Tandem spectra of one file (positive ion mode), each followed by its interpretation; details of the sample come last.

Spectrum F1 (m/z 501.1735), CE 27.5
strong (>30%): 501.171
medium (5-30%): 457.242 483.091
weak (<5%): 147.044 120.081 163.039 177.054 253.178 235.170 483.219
By mass alone: 120.081 C8H10N+. Commonly read as 120.081 (phenylalanine immonium), though other structures fit. No confident formula. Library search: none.

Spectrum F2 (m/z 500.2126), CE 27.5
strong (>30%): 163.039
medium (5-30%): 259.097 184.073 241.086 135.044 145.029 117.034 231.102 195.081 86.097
Best ion formula, uncertain: C23H34NO11+. The call may need more than this one scan.
Assigned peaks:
117.034: C8H5O+
135.044: C8H7O2+
145.029: C9H5O2+
163.039: C9H7O3+
184.073: C9H12O4+•
195.081: C14H11O+
231.102: C14H15O3+
241.086: C15H13O3+
259.097: C15H15O4+

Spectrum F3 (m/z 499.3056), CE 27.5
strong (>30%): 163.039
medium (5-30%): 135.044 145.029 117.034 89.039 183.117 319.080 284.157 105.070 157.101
Ion C30H43O6+, likely [M+H]+ of C30H42O6; structure open.
Assigned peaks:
89.039: C7H5+
105.070: C8H9+
117.034: C8H5O+
135.044: C8H7O2+
145.029: C9H5O2+
157.101: C12H13+
163.039: C9H7O3+
183.117: C14H15+

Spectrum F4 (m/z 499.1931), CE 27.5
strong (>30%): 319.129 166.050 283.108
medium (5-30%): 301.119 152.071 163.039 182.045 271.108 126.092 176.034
Ion C22H31N2O11+, likely [M+H]+ of C22H30N2O11; structure open.
Assigned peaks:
126.092: C7H12NO+
152.071: C8H10NO2+
163.039: C9H7O3+
166.050: C8H8NO3+
176.034: C9H6NO3+
182.045: C8H8NO4+
271.108: C15H15N2O3+
301.119: C16H17N2O4+ (loss of C6H14O7)
319.129: C16H19N2O5+ (loss of C6H12O6)

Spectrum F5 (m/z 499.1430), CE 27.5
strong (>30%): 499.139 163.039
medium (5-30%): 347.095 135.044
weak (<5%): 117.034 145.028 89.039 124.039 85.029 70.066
By mass alone: 124.039 C6H6NO2+, 85.029 C4H5O2+, 70.066 C4H8N+. No confident formula. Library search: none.

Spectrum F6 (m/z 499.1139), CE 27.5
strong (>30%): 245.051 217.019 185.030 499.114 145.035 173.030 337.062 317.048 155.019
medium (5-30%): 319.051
Losses from the precursor: C6H10O5 to 337.062, C6H12O6 to 319.051. No confident formula. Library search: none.

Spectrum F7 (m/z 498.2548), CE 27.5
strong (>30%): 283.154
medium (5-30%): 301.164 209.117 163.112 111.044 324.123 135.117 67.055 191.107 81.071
Ion C21H40NO12+, likely [M+NH4]+ of C21H36O12; structure open.
Assigned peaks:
67.055: C5H7+
81.071: C6H9+
111.044: C6H7O2+
135.117: C10H15+
163.112: C11H15O+
191.107: C12H15O2+
209.117: C12H17O3+
301.164: C15H25O6+ (loss of C6H15NO6)

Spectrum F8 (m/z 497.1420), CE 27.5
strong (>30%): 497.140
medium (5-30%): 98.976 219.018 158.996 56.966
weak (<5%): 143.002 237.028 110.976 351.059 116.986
No confident formula. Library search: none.

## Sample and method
Organism listed for the study: Gardenia jasminoides
Mass spectrometer: Q Exactive
Project: Reference metabolome of Gardenia jasminoides, several tissues, redundant spectra removed
